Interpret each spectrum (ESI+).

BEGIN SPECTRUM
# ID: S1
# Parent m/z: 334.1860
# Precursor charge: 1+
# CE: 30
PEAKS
97.0649,100 "C6H9O+"; 101.0596,71 "C5H9O2+"; 131.0709,70 "C6H11O3+"; 113.0601,67 "C6H9O2+"; 113.0232,53 "C5H5O3+"
88.9749,51; 96.9241,48; 125.0598,48 "C7H9O2+"; 179.0051,45
END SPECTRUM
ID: The ion is C15H28NO7+. This scan alone may not settle the call. Observed at 10.7 min.

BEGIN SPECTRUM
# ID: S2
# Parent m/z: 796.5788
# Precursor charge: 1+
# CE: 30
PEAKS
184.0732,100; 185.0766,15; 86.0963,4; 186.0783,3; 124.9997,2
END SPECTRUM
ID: Ion formula probably C45H81NO8P+. Observed at 10.7 min.

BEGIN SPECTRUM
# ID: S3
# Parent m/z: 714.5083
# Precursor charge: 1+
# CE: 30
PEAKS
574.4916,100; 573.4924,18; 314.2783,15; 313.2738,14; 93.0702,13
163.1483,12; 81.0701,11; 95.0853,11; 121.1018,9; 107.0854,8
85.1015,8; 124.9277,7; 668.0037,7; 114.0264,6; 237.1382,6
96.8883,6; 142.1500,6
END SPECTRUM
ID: Ion formula probably C39H73NO8P+. This scan alone may not settle the call. Observed at 10.7 min.

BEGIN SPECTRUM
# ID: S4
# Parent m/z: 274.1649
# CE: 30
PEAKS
239.1276,100 "C13H19O4+ (H2O + NH3 lost)"; 113.0596,83 "C6H9O2+ (C7H15NO3 lost)"; 193.1230,77 "C12H17O2+ (CH7NO3 lost)"; 148.8860,58
END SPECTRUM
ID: Ion formula probably C13H24NO5+. Observed at 10.7 min.

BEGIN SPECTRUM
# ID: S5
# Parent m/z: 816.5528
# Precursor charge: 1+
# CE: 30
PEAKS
633.4851,100; 146.9815,56 "C2H5NaO4P+"; 757.4794,24; 86.0964,21 "C5H12N+"; 816.5504,17 "C45H80NNaO8P+ precursor"
634.4884,11; 184.0739,8; 611.5008,7; 546.6594,4; 276.1070,4
136.0242,4
END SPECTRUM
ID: Ion C45H80NNaO8P+, likely [M+Na]+ of C45H80NO8P; structure open. Likely class: Glycerophospholipids. Observed at 10.6 min.

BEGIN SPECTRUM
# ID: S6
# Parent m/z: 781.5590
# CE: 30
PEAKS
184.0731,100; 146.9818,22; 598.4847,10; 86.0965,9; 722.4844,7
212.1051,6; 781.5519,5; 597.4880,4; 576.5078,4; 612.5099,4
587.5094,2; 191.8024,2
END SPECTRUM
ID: Ion formula probably C44H79NO8P+. The selected precursor is its M+1 isotope peak. Observed at 10.7 min.

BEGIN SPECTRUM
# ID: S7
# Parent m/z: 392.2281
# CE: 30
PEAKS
149.0231,100 "C8H5O3+"; 150.0264,36; 167.0345,17 "C8H7O4+"; 88.1120,14; 57.0698,12 "C4H9+"
71.0853,10 "C5H11+"; 113.0597,9 "C6H9O2+"; 123.0806,7 "C8H11O+"; 259.1401,7; 160.9042,7
END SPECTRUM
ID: Ion formula probably C18H34NO8+. The call may need more than this one scan. The spectrum may be mixed. Observed at 10.7 min.

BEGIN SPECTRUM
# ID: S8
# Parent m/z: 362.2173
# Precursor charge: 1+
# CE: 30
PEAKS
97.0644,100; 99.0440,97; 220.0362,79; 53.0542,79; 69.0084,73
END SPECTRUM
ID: The ion is C17H32NO7+. This scan alone may not settle the call. Much of the strong signal is not assigned to this ion. Observed at 10.7 min.

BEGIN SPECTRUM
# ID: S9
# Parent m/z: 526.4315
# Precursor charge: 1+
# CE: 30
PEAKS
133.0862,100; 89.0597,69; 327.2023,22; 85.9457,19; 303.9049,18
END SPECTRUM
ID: Ion formula probably C27H60NO8+. Likely class: Organooxygen compounds. Observed at 10.7 min.

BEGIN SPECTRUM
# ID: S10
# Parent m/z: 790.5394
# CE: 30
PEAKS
184.0732,100 "C5H15NO4P+"; 732.5536,9; 649.5181,5 "C43H69O4+ (C2H8NO4P lost)"; 86.0963,5 "C5H12N+"; 329.9527,3
86.8981,2
END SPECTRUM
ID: Ion C45H77NO8P+, likely [M+H]+ of C45H76NO8P; structure open. Likely class: Glycerophospholipids. The spectrum may be mixed. Observed at 10.7 min.

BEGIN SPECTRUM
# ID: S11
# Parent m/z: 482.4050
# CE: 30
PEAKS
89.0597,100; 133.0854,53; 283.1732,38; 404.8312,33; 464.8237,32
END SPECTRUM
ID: Ion C25H56NO7+, likely [M+NH4]+ of C25H52O7; structure open. Likely class: Organooxygen compounds. This scan alone may not settle the call. Observed at 10.7 min.
Ranked candidates for C25H52O7 [M+NH4]+: CCCCCCCCCCCCCOCCOCCOCCOCCOCCOCCO, p=0.30; CCCCCCCCCCCC(C)OCCOCCOCCOCCOCCOCCO (in silico), p=0.04; CC(C)CCCCCCCCCCOCCOCCOCCOCCOCCOCCO, p=0.03; not listed, p=0.63

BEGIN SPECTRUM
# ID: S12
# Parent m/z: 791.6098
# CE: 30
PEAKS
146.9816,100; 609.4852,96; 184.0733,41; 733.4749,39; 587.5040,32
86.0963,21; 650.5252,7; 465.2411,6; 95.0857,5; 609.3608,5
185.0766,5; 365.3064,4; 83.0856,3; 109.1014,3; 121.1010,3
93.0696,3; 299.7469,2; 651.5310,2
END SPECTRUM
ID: By mass alone: 95.0857 C7H11+, 86.0963 C5H12N+. Observed at 10.7 min.

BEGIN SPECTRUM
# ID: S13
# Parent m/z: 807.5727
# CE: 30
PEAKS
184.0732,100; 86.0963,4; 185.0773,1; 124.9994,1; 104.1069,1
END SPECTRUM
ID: Probably PC 38:6, C46H80NO8P, as [M+H]+. The selected precursor is its M+1 isotope peak. Observed at 10.7 min.

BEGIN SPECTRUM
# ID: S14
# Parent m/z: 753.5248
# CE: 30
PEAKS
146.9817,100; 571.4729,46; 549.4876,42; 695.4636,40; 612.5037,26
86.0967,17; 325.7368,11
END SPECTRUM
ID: Ion formula probably C42H75NO8P+. The selected precursor is its M+1 isotope peak. Observed at 10.7 min.

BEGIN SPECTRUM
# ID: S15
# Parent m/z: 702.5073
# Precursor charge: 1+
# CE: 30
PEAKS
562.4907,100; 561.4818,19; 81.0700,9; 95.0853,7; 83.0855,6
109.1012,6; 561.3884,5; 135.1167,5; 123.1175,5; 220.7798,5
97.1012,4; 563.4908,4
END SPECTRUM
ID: The ion is C38H73NO8P+. Observed at 10.7 min.

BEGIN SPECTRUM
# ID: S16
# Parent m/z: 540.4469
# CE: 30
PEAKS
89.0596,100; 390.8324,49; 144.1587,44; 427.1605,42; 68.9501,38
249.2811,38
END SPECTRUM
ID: The ion is C28H62NO8+. This scan alone may not settle the call. Much of the strong signal is not assigned to this ion. Observed at 10.7 min.

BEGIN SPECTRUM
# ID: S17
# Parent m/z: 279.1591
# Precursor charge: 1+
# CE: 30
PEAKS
149.0233,100 "C8H5O3+ (C8H18O lost)"; 74.9886,10; 61.9306,9
END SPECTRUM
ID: Ion formula probably C16H23O4+. Likely class: Benzene and substituted derivatives. Observed at 10.7 min.
Ranked candidates for C16H22O4 [M+H]+: Dibutyl phthalate, CCCCOC(=O)c1ccccc1C(=O)OCCCC, p=0.26; Diisobutyl phthalate, CC(C)COC(=O)c1ccccc1C(=O)OCC(C)C, p=0.05; Octyl hydrogen phthalate, CCCCCCCCOC(=O)c1ccccc1C(=O)O, p=0.05; not listed, p=0.64

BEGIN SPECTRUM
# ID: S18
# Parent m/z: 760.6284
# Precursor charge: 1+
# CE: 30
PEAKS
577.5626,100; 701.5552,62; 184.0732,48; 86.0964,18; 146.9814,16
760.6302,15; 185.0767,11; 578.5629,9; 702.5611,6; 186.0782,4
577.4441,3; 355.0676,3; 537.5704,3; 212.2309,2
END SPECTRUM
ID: Precursor loses C3H9N to 701.5552. By mass alone: 86.0964 C5H12N+. Observed at 10.7 min.

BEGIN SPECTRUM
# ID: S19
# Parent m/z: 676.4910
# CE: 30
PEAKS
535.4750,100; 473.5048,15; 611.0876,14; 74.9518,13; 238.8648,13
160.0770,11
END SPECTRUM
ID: Ion formula probably C36H71NO8P+. Observed at 10.6 min.

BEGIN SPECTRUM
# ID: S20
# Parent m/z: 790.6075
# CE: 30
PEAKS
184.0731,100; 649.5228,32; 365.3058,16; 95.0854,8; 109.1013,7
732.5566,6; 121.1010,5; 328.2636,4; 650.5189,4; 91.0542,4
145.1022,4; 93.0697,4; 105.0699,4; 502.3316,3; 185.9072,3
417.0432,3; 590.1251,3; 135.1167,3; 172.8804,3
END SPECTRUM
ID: By mass alone: 121.1010 C9H13+, 109.1013 C8H13+, 95.0854 C7H11+. The spectrum may be mixed. Observed at 10.6 min.

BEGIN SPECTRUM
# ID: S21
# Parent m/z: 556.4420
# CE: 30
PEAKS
133.0859,100 "C6H13O3+"; 89.0595,57 "C4H9O2+"; 161.9824,32; 483.4215,30; 257.0157,29
END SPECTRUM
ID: Ion C28H62NO9+, likely [M+NH4]+ of C28H58O9; structure open. Likely class: Organooxygen compounds. Observed at 10.7 min.
Ranked candidates for C28H58O9 [M+NH4]+: Octaethylene glycol monododecyl ether, CCCCCCCCCCCCOCCOCCOCCOCCOCCOCCOCCOCCO, p=0.30; CCCCCCOCCOCCOCCOCCOCCOCCOCCOCCOCCCCCC, p=0.06; CCCCCCCOCCOCCOCCOCCOCCOCCOCCOCCOCCCCC, p=0.05; not listed, p=0.59

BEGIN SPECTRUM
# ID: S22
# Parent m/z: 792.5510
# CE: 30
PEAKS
146.9817,100 "C2H5NaO4P+"; 609.4850,91; 733.4774,42 "C40H71NaO8P+ (C3H9N lost)"; 587.5030,31 "C38H67O4+"; 792.5507,30 "C43H80NNaO8P+ precursor"
86.0963,24 "C5H12N+"; 184.0733,9; 610.4884,7; 465.2387,4; 95.0852,4
734.4756,3; 109.1009,2; 588.5054,2; 121.1011,2; 88.0618,2
135.1167,2; 453.2399,1; 123.1169,1; 107.0855,1; 263.2383,1
524.3116,1; 83.0854,1
END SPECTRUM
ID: Ion formula probably C43H80NNaO8P+. Observed at 10.7 min.

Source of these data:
Source: Caenorhabditis elegans
Acquired on: Thermo Orbitrap ID-X Tribrid
Material: whole worms (day 1 adults)
Genotype: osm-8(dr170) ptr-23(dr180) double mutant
Medium: NGM plates with OP50, 51 mM NaCl
Method: positive mode lipidomics, C18
Time: day 1 adult
Sample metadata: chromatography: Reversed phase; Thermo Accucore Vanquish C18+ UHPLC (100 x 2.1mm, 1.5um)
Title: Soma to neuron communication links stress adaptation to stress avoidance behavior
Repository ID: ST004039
